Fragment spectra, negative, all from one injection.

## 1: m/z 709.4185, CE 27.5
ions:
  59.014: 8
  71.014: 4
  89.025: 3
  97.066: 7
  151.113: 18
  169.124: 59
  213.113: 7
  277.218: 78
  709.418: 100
By mass alone: 169.124 C10H17O2-, 151.113 C10H15O-, 97.066 C6H9O-, 71.014 C3H3O2-, 59.014 C2H3O2-. Ranked ion formulas (unconfirmed): C38H61O12- 0.31.

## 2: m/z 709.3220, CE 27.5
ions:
  59.014: 13  # C2H3O2-
  71.014: 9  # C3H3O2-
  83.050: 4  # C5H7O-
  89.025: 5  # C3H5O3-
  97.030: 5  # C5H5O2-
  101.025: 8  # C4H5O3-
  109.066: 22  # C7H9O-
  163.113: 12  # C11H15O-
  181.124: 5  # C11H17O2-
  183.139: 27  # C11H19O2-
  207.103: 54  # C12H15O3-
  209.119: 14  # C12H17O3-
  211.134: 100  # C12H19O3-
  225.113: 28  # C12H17O4-
  235.082: 4  # C9H15O7-
  253.094: 12  # C9H17O8-
  373.239: 5  # C23H33O4-
  391.251: 4  # C23H35O5-
  401.233: 9  # C18H38ClO7-
  461.205: 8  # C21H33O11-
  637.323: 12
  655.335: 20  # C33H51O13-
Tentatively the lipid MGDG 24:4;O4 (C33H54O14, [M+Cl]-). (p = 0.51).

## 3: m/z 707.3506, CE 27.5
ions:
  59.014: 31  # C2H3O2-
  71.014: 19  # C3H3O2-
  85.029: 5  # C4H5O2-
  87.009: 5  # C3H3O3-
  89.024: 19  # C3H5O3-
  101.025: 15  # C4H5O3-
  113.024: 7  # C5H5O3-
  119.035: 5  # C4H7O4-
  125.025: 5  # C6H5O3-
  165.128: 4  # C11H17O-
  179.056: 4
  181.124: 5  # C11H17O2-
  197.119: 8  # C11H17O3-
  209.119: 19  # C12H17O3-
  210.122: 7
  211.133: 4  # C12H19O3-
  247.206: 5  # C17H27O-
  291.197: 41  # C18H27O3-
  309.208: 100  # C18H29O4-
  397.137: 16  # C15H25O12-
  415.147: 18  # C15H27O13-
  707.358: 16  # precursor
Tentative composition C33H55O16-. (p = 0.68).

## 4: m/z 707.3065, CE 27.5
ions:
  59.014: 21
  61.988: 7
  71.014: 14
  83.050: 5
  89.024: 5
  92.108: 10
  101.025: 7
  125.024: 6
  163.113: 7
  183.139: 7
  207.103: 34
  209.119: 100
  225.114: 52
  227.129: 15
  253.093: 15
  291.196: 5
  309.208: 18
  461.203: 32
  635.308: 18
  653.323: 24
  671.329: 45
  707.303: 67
Precursor loses HCl to 671.329. By mass alone: 163.113 C11H15O-, 101.025 C4H5O3-, 71.014 C3H3O2-, 59.014 C2H3O2-.

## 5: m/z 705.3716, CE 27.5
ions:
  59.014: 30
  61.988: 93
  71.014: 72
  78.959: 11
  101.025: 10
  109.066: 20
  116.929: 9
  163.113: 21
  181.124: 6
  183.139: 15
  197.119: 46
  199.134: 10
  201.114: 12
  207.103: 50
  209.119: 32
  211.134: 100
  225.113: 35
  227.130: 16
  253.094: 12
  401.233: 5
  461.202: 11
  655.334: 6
By mass alone: 109.066 C7H9O-, 101.025 C4H5O3-, 71.014 C3H3O2-, 59.014 C2H3O2-.

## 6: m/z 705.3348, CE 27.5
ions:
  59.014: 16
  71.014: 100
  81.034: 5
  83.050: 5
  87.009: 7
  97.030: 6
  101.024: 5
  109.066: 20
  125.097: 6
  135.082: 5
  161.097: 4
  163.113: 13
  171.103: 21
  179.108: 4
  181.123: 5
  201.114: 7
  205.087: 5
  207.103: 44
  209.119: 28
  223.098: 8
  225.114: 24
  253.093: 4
Ranked ion formulas (unconfirmed): C33H53O16- 0.79. Assuming C33H53O16-: peaks explained: 253.093 C9H17O8-, 225.114 C12H17O4-, 223.098 C12H15O4-, 209.119 C12H17O3-, 207.103 C12H15O3-, 205.087 C12H13O3-, 201.114 C10H17O4-, 181.123 C11H17O2-, 179.108 C11H15O2-, 171.103 C9H15O3-, 163.113 C11H15O-, 161.097 C11H13O-, 135.082 C9H11O-, 125.097 C8H13O-, 109.066 C7H9O-, 101.024 C4H5O3-, 97.030 C5H5O2-, 87.009 C3H3O3-, 83.050 C5H7O-, 81.034 C5H5O-, 71.014 C3H3O2-, 59.014 C2H3O2-.

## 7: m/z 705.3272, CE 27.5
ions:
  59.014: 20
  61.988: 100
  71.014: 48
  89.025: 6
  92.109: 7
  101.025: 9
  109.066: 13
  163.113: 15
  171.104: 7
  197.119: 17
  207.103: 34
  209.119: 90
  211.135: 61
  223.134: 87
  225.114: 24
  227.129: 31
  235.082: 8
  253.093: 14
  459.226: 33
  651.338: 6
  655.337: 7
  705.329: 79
By mass alone: 171.104 C9H15O3-, 163.113 C11H15O-, 109.066 C7H9O-, 101.025 C4H5O3-, 89.025 C3H5O3-, 71.014 C3H3O2-, 59.014 C2H3O2-.

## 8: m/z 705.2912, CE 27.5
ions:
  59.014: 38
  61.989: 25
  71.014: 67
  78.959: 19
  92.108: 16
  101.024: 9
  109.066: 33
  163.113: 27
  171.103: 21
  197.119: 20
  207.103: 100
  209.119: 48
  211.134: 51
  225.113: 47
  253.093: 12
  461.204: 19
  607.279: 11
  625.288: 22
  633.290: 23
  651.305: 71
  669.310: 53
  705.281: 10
By mass alone: 171.103 C9H15O3-, 163.113 C11H15O-, 109.066 C7H9O-, 101.024 C4H5O3-, 71.014 C3H3O2-, 59.014 C2H3O2-.

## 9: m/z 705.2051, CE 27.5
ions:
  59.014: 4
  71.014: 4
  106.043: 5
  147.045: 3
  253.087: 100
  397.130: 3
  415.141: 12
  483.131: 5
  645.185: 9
Ranked ion formulas (unconfirmed): C33H37O17- 0.64. The first would be C33H38O17 as [M-H]-. Assuming C33H37O17-: fragment formulas: 645.185 C31H33O15-, 483.131 C25H23O10-, 415.141 C22H23O8-, 253.087 C16H13O3-.

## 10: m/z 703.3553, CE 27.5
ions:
  59.014: 14  # C2H3O2-
  71.014: 5  # C3H3O2-
  83.050: 10  # C5H7O-
  97.030: 7  # C5H5O2-
  101.024: 4
  109.066: 22  # C7H9O-
  135.081: 6  # C9H11O-
  163.113: 19  # C11H15O-
  181.123: 7  # C11H17O2-
  197.119: 11  # C11H17O3-
  207.103: 61  # C12H15O3-
  209.119: 100  # C12H17O3-
  225.114: 30  # C12H17O4-
  227.129: 14  # C12H19O4-
  253.093: 7  # C9H17O8-
  399.218: 5
  417.228: 5  # C24H33O6-
  461.203: 11  # C21H33O11-
  635.307: 15  # C33H47O12-
  653.319: 13  # C33H49O13-
  671.329: 21  # C33H51O14-
Tentative composition C34H55O15-. (p = 0.63).

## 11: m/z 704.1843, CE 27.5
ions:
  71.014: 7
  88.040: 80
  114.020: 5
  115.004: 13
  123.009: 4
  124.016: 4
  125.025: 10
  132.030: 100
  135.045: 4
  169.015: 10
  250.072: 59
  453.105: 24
Ranked ion formulas (unconfirmed): C32H34NO17- 0.75. The first would be C32H35NO17 as [M-H]-. Assuming C32H34NO17-: peaks explained: 453.105 C20H21O12-, 250.072 C12H12NO5-, 169.015 C7H5O5-, 132.030 C4H6NO4-, 125.025 C6H5O3-, 115.004 C4H3O4-, 114.020 C4H4NO3-, 88.040 C3H6NO2-, 71.014 C3H3O2-.

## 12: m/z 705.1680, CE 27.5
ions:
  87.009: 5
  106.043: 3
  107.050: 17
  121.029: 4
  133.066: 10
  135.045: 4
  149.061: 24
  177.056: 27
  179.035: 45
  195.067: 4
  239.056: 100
Ranked ion formulas (unconfirmed): C32H33O18- 0.90. The first would be C32H34O18 as [M-H]-. Assuming C32H33O18-: assigned ions: 239.056 C11H11O6-, 195.067 C10H11O4-, 179.035 C9H7O4-, 177.056 C10H9O3-, 149.061 C9H9O2-, 133.066 C9H9O-, 121.029 C7H5O2-, 107.050 C7H7O-, 87.009 C3H3O3-.

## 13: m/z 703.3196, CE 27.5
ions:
  59.014: 34  # C2H3O2-
  71.014: 35  # C3H3O2-
  72.993: 9  # C2HO3-
  75.009: 25  # C2H3O3-
  83.050: 12  # C5H7O-
  85.030: 31  # C4H5O2-
  87.009: 16  # C3H3O3-
  89.025: 9  # C3H5O3-
  99.009: 19  # C4H3O3-
  109.066: 29  # C7H9O-
  113.025: 32  # C5H5O3-
  135.081: 5  # C9H11O-
  163.113: 25  # C11H15O-
  197.119: 12  # C11H17O3-
  207.103: 50  # C12H15O3-
  209.119: 100  # C12H17O3-
  225.114: 28  # C12H17O4-
  227.130: 10  # C12H19O4-
  249.062: 7  # C9H13O8-
  475.184: 7  # C21H31O12-
  477.199: 7  # C21H33O12-
  685.308: 72  # C33H49O15-
Tentative composition C33H51O16-. (p = 0.59).

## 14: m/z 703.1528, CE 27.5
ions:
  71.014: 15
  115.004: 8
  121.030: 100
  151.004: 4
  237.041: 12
Ranked ion formulas (unconfirmed): C32H31O18- 0.65. The first would be C32H32O18 as [M-H]-. Assuming C32H31O18-: fragments: 237.041 C11H9O6-, 121.030 C7H5O2-, 115.004 C4H3O4-, 71.014 C3H3O2-.

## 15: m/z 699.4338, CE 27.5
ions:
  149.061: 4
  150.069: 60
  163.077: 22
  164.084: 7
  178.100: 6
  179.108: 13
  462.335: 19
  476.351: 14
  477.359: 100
Ranked ion formulas (unconfirmed): C37H63O12- 0.37.

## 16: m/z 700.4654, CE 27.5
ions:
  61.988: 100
Ranked ion formulas (unconfirmed): C37H66NO11- 0.18.

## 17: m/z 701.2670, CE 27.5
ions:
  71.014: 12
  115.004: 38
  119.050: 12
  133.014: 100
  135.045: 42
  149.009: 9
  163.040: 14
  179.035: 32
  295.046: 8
Ranked ion formulas (unconfirmed): C32H45O17- 0.89. The first would be C32H46O17 as [M-H]-. Assuming C32H45O17-: main product ions: 295.046 C13H11O8-, 179.035 C9H7O4-, 163.040 C9H7O3-, 149.009 C4H5O6-, 135.045 C8H7O2-, 133.014 C4H5O5-, 119.050 C8H7O-, 115.004 C4H3O4-, 71.014 C3H3O2-.

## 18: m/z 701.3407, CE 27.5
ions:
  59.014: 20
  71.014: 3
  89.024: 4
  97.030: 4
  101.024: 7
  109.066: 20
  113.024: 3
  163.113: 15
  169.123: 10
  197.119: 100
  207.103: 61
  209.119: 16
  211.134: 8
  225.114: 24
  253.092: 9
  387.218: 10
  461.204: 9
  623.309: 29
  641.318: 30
Precursor loses C2H4O2 to 641.318. Ranked ion formulas (unconfirmed): C41H47F2N2O6- 0.66; C34H53O15- 0.31. The first would be C41H48F2N2O6 as [M-H]-. Assuming C41H47F2N2O6-: peaks explained: 641.318 C39H43F2N2O4-, 623.309 C39H41F2N2O3-, 211.134 C12H19O3-, 197.119 C11H17O3-, 169.123 C10H17O2-, 109.066 C7H9O-, 101.024 C4H5O3-, 59.014 C2H3O2-.

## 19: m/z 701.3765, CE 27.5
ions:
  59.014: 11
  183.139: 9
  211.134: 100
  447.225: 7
Ranked ion formulas (unconfirmed): C35H57O14- 0.65. Assuming C35H57O14-: fragment formulas: 447.225 C21H35O10-, 211.134 C12H19O3-, 183.139 C11H19O2-, 59.014 C2H3O2-.

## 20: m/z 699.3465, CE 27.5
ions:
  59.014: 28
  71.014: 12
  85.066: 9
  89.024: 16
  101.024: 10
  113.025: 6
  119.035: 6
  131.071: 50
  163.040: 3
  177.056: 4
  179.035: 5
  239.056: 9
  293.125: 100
Ranked ion formulas (unconfirmed): C31H55O17- 0.50. Assuming C31H55O17-: fragment formulas: 293.125 C12H21O8-, 239.056 C11H11O6-, 179.035 C9H7O4-, 131.071 C6H11O3-, 119.035 C4H7O4-, 113.025 C5H5O3-, 101.024 C4H5O3-, 89.024 C3H5O3-, 85.066 C5H9O-, 71.014 C3H3O2-, 59.014 C2H3O2-.

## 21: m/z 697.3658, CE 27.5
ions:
  57.035: 2  # C3H5O-
  59.014: 22  # C2H3O2-
  71.014: 15  # C3H3O2-
  72.993: 2  # C2HO3-
  73.030: 2  # C3H5O2-
  83.014: 3  # C4H3O2-
  85.030: 5  # C4H5O2-
  87.009: 5  # C3H3O3-
  89.024: 5  # C3H5O3-
  101.024: 7  # C4H5O3-
  121.029: 8  # C7H5O2-
  125.024: 5  # C6H5O3-
  141.020: 8  # C6H5O4-
  175.039: 2  # C10H7O3-
  243.031: 2  # C13H7O5-
  275.056: 7  # C14H11O6-
  355.250: 2  # C20H35O5-
  373.261: 6  # C20H37O6-
  407.063: 12
  517.304: 8  # C26H45O10-
  535.312: 15  # C26H47O11-
  697.367: 100  # precursor
Tentative composition C32H57O16-. (p = 0.64).
Possible structures for C32H58O16 [M-H]- (probability): CCCC(CCCCCCCCCC(=O)O)OC1OC(C)C(O)C(O)C1OC1OC(CO)C(O)C(O)C1OC1OC(C)C(O)C(O)C1O (0.15) | something else (0.85)

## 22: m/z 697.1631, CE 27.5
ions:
  131.071: 4
  151.004: 8
  178.999: 7
  214.028: 7
  242.022: 6
  259.025: 6  # C13H7O6-
  270.017: 7
  271.025: 39
  287.020: 23
  316.023: 100  # C15H8O8-•
  317.030: 13  # C15H9O8-
  479.084: 79  # C21H19O13-
Likely formula C29H32O17 ([M+HCOO]-, ion C30H33O19-). Likely class: Flavonoids. (p = 0.79).

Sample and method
Organism listed for the study: Cercis glabra
Instrument: Q Exactive
Project: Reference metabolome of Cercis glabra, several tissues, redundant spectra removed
